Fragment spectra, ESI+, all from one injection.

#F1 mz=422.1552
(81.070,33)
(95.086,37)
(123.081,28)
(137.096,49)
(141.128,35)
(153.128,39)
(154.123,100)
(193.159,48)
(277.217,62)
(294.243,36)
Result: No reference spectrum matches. Candidate ion formulas, none certain: C21H29NO4PS+ 0.09. Small ions: 154.123 C9H16NO+, 153.128 C10H17O+, 137.096 C9H13O+. Retention 10.7 min.

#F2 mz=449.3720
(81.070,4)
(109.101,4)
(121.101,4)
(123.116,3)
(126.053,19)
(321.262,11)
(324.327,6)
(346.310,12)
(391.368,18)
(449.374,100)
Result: Fragment formulas: 391.368 C25H47N2O+, 126.053 C4H9NNaO2+. Tentative composition C25H50N2NaO3+. Estimated probability 0.64. Retention 10.9 min.
Structure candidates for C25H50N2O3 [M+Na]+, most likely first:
- carboxymethyl-dimethyl-[3-(octadecanoylamino)propyl]azanium, CCCCCCCCCCCCCCCCCC(=O)NCCC[N+](C)(C)CC(=O)[O-] 26%
- other 74%

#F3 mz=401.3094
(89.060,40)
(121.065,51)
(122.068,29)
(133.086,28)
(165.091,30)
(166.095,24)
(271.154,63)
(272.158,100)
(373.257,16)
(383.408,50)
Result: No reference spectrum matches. No confident formula. Small ions: 165.091 C10H13O2+, 121.065 C8H9O+, 89.060 C4H9O2+. Commonly read as 89.060 (polyethylene glycol unit), though other structures fit. Retention 10.6 min.

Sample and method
Source given for the study: environmental samples
Acquired on: Q Exactive
Preparation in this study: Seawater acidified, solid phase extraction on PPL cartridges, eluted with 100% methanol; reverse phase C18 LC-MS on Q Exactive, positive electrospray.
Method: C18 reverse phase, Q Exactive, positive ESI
Extract: solid phase extraction (PPL), methanol
Material: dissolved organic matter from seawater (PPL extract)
Data set: Lab ETNP 2017 and 2018
Tags: DOM, marine metabolomes
Accession: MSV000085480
